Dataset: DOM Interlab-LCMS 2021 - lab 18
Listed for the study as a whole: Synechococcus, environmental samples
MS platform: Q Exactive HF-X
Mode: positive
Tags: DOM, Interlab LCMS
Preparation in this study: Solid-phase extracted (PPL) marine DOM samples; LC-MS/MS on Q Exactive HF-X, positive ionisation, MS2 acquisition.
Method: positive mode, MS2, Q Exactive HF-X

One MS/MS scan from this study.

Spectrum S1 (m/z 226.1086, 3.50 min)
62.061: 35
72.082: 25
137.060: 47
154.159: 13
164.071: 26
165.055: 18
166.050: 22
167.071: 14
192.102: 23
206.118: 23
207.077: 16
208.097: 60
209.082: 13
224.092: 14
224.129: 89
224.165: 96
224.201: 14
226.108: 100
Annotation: C11H16NO4+; most likely C11H15NO4 as [M+H]+. No structure assigned.
Peak assignments: m/z 226.108 C11H16NO4+ precursor | m/z 209.082 C11H13O4+ loss of NH3 | m/z 208.097 C11H14NO3+ loss of H2O | m/z 167.071 C9H11O3+ loss of C2H5NO | m/z 166.050 C8H8NO3+ loss of C3H8O | m/z 165.055 C9H9O3+ loss of C2H7NO | m/z 164.071 C9H10NO2+ loss of C2H6O2 | m/z 137.060 C8H9O2+ loss of C3H7NO2 | m/z 72.082 C4H10N+ | m/z 62.061 C2H8NO+
